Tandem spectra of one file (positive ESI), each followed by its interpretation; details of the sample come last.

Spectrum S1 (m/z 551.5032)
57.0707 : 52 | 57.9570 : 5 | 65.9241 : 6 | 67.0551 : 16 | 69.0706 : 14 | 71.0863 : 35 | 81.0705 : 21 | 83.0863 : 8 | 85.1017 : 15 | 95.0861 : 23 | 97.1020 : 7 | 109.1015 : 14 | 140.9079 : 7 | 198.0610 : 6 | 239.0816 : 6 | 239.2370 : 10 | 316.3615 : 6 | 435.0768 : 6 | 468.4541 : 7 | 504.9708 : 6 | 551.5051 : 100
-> Tentative composition C35H67O4+. Elutes at 8 s.
Fragment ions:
- 57.0707 = C4H9+
- 67.0551 = C5H7+
- 69.0706 = C5H9+
- 71.0863 = C5H11+
- 81.0705 = C6H9+
- 83.0863 = C6H11+
- 85.1017 = C6H13+
- 95.0861 = C7H11+
- 97.1020 = C7H13+
- 109.1015 = C8H13+
- 239.2370 = C16H31O+
- 551.5051 = precursor

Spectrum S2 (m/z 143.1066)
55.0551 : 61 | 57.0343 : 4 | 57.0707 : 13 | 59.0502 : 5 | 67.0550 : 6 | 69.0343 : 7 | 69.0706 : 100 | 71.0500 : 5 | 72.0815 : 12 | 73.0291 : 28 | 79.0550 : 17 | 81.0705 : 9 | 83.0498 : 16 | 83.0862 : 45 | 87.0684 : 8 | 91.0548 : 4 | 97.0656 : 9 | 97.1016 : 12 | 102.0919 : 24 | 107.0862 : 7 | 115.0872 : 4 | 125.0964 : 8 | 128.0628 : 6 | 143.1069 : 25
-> Likely formula C8H14O2 ([M+H]+, ion C8H15O2+). Likely class: Lactones. Elutes at 9 s.
Ranked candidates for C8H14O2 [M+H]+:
- 21% gamma-Octanolactone, CCCCC1CCC(=O)O1
- 15% CCCC1CCCC(=O)O1
- 3% 5-butan-2-yloxolan-2-one, CCC(C)C1CCC(=O)O1
- 61% none of these
Fragment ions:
- 55.0551 = C4H7+ (C4H8O2 lost)
- 57.0707 = C4H9+ (C4H6O2 lost)
- 59.0502 = C3H7O+ (C5H8O lost)
- 67.0550 = C5H7+ (C3H8O2 lost)
- 69.0343 = C4H5O+ (C4H10O lost)
- 69.0706 = C5H9+ (C3H6O2 lost)
- 71.0500 = C4H7O+ (C4H8O lost)
- 73.0291 = C3H5O2+ (C5H10 lost)
- 79.0550 = C6H7+ (C2H8O2 lost)
- 81.0705 = C6H9+ (C2H6O2 lost)
- 83.0498 = C5H7O+ (C3H8O lost)
- 83.0862 = C6H11+ (C2H4O2 lost)
- 97.0656 = C6H9O+ (C2H6O lost)
- 97.1016 = C7H13+ (CH2O2 lost)
- 107.0862 = C8H11+ (2 H2O lost)
- 125.0964 = C8H13O+ (H2O lost)
- 143.1069 = precursor

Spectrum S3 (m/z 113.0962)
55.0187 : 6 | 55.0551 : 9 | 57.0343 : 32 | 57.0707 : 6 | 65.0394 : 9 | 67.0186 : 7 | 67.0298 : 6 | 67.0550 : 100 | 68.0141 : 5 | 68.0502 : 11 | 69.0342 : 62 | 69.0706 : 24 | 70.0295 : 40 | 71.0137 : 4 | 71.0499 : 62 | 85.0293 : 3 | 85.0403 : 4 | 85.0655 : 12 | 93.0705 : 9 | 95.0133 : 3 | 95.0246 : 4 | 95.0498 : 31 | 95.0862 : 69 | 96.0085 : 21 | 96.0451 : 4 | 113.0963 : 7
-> Likely formula C7H12O ([M+H]+, ion C7H13O+). Likely class: Organooxygen compounds. Elutes at 10 s.
Ranked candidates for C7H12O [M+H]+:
- 26% 4-Heptenal, CCC=CCCC=O
- 7% 2-methylcyclohexanone, CC1CCCCC1=O
- 5% 1-Hepten-3-one, C=CC(=O)CCCC
- 3% 1,6-Heptadien-4-ol, C=CCC(O)CC=C
- 59% none of these
Fragment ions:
- 55.0187 = C3H3O+ (C4H10 lost)
- 55.0551 = C4H7+ (C3H6O lost)
- 57.0343 = C3H5O+ (C4H8 lost)
- 57.0707 = C4H9+ (C3H4O lost)
- 65.0394 = C5H5+ (C2H8O lost)
- 67.0550 = C5H7+ (C2H6O lost)
- 69.0342 = C4H5O+ (C3H8 lost)
- 69.0706 = C5H9+ (C2H4O lost)
- 71.0499 = C4H7O+ (C3H6 lost)
- 85.0655 = C5H9O+ (C2H4 lost)
- 95.0862 = C7H11+ (H2O lost)
- 113.0963 = precursor

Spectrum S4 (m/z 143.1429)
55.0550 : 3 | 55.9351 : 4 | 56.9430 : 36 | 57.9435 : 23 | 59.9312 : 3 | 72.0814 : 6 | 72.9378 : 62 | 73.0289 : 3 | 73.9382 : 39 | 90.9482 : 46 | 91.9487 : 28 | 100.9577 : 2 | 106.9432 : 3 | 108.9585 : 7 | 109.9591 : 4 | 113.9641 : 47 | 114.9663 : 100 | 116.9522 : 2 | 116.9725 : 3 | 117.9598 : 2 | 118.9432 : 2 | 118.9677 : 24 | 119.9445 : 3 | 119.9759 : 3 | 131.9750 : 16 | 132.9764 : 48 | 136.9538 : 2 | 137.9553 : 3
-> Likely inorganic or metal-containing ion. Elutes at 13 s.

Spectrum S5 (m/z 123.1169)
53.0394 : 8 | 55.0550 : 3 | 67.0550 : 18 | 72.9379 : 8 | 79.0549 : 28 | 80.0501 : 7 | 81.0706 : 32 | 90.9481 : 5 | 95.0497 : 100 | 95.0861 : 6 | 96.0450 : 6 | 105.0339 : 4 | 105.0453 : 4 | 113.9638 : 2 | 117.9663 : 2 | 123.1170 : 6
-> Tentative composition C9H15+. Elutes at 13 s.

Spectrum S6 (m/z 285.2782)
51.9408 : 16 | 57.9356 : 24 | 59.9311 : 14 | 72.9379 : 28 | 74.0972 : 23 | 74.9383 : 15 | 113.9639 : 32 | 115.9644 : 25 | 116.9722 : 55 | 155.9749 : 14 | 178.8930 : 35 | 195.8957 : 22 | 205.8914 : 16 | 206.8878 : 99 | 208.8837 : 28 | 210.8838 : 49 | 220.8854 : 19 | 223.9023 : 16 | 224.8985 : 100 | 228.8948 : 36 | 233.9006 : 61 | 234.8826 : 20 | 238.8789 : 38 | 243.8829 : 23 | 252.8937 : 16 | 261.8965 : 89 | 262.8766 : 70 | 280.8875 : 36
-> Likely inorganic or metal-containing ion. Elutes at 13 s.

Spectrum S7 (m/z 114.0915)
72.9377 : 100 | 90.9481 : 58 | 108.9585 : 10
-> Tentative composition C6H12NO+. Some main peaks are unassigned, so the spectrum may be mixed. Elutes at 13 s.

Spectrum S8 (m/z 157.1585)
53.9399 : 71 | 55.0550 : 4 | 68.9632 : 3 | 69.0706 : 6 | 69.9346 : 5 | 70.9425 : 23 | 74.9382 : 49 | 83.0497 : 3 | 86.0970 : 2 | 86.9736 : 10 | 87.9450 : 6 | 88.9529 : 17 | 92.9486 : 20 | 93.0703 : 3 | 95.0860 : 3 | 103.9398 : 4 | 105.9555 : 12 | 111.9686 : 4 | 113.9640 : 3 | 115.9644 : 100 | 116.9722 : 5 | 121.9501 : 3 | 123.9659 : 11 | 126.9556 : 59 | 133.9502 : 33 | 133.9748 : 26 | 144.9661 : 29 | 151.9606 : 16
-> Likely formula C10H20O ([M+H]+, ion C10H21O+). Some main peaks are unassigned, so the spectrum may be mixed. Elutes at 13 s.

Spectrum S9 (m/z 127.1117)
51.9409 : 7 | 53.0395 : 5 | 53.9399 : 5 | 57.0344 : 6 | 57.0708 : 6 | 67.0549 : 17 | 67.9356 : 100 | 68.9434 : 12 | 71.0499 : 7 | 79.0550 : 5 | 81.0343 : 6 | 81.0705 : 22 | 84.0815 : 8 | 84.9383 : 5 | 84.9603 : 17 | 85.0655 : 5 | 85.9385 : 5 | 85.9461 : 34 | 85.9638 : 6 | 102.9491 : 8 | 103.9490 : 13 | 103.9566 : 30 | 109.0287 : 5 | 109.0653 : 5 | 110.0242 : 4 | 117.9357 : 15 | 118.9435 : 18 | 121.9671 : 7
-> Tentative composition C8H15O+. Some main peaks are unassigned, so the spectrum may be mixed. Elutes at 13 s.

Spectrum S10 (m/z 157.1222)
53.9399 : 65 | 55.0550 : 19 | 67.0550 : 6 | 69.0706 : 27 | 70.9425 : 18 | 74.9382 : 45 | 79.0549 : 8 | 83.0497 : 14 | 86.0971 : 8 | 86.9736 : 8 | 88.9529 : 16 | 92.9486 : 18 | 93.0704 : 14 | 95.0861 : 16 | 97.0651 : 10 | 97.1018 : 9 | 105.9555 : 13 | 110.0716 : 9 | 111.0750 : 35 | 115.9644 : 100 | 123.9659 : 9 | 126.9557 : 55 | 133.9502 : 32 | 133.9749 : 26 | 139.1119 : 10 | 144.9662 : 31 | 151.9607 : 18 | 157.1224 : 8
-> Tentative composition C9H17O2+. Some main peaks are unassigned, so the spectrum may be mixed. Elutes at 13 s.

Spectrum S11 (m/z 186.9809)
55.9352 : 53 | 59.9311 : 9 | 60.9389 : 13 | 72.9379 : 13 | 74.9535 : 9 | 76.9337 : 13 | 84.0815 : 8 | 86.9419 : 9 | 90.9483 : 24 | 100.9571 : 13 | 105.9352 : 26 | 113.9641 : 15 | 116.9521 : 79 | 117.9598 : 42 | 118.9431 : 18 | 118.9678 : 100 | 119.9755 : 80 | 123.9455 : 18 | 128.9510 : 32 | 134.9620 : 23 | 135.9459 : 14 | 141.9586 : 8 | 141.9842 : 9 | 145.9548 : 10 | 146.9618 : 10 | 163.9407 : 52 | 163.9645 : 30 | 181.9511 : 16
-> Likely inorganic or metal-containing ion. Elutes at 14 s.

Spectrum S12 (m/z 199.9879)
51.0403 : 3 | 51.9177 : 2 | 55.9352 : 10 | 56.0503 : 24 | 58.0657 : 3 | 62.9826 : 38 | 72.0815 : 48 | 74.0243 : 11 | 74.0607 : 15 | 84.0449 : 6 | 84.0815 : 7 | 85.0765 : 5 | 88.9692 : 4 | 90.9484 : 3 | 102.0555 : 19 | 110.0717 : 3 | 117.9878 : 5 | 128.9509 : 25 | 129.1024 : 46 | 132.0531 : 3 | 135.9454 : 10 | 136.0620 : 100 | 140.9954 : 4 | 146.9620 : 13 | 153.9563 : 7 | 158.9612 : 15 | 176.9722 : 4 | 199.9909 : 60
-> Likely inorganic or metal-containing ion. A better scan would help confirm this. Elutes at 14 s.

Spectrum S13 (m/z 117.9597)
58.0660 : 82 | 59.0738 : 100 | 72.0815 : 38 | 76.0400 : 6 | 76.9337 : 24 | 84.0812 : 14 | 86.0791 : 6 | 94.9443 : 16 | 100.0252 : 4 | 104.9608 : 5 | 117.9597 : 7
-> Unknown. Elutes at 14 s.

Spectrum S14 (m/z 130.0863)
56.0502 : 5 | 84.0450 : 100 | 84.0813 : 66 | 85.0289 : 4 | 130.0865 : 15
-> Tentatively Pipecolic acid, O=C(O)C1CCCCN1 (C6H11NO2, [M+H]+). Likely class: Carboxylic acids and derivatives. Elutes at 15 s.
Ranked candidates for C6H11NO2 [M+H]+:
- 70% Pipecolic acid, O=C(O)C1CCCCN1
- 30% none of these
Fragment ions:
- 56.0502 = C3H6N+ (C3H6O2 lost)
- 84.0450 = C4H6NO+ (C2H6O lost)
- 84.0813 = C5H10N+ (CH2O2 lost)
- 130.0865 = precursor

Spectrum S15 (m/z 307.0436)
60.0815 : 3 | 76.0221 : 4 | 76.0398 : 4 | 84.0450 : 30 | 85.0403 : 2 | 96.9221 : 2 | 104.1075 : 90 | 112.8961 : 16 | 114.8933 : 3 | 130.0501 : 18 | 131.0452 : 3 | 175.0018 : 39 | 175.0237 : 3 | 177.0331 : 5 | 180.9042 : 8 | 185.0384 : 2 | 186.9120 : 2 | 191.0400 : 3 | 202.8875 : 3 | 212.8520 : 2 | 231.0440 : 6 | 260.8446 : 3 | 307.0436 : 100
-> Losses from the precursor: C5H8O4 to 175.0018. Small ions: 130.0501 C5H8NO3+, 104.1075 C5H14NO+, 84.0450 C4H6NO+. Often a marker: 104.1075 (choline), 84.0450 (glutamate or glutamine fragment); isomers are possible. Elutes at 16 s.

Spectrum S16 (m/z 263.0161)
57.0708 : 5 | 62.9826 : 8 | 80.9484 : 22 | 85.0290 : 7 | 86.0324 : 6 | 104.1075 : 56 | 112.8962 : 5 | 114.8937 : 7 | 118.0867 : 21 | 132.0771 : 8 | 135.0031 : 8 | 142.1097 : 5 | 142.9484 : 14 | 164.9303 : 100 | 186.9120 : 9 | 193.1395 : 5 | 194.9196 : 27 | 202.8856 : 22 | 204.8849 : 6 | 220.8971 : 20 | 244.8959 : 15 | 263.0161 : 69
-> Likely inorganic or metal-containing ion. Elutes at 16 s.

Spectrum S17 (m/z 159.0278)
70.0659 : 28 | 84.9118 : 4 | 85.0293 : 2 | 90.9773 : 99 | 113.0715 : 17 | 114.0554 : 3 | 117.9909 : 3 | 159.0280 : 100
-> Unknown. Elutes at 17 s.

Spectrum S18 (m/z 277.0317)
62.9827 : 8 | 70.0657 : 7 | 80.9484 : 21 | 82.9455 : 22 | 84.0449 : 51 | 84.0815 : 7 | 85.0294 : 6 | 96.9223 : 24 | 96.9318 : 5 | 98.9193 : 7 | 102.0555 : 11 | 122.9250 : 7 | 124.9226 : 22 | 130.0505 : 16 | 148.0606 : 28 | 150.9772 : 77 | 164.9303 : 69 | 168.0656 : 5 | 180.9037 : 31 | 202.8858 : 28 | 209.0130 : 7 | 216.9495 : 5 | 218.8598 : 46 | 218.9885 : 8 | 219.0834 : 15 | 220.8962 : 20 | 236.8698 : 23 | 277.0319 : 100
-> Likely inorganic or metal-containing ion. Elutes at 17 s.

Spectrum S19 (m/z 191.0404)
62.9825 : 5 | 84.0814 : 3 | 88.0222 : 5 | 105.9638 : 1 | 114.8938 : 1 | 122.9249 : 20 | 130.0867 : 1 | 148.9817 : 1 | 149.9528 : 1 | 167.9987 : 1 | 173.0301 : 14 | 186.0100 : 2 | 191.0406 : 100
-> Losses from the precursor: H2O to 173.0301. Elutes at 17 s.

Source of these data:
Organism: Mus musculus
Acquired on: Q Exactive Plus
Run details: method: C8 reverse phase, positive polarity, ddMS2, Q Exactive Plus; extract: methanol-water then dichloromethane-methanol; latitude and longitude as deposited: 35.19 N, 97.44 W; treatment: influenza A virus infection; health: influenza; material: lung tissue
Data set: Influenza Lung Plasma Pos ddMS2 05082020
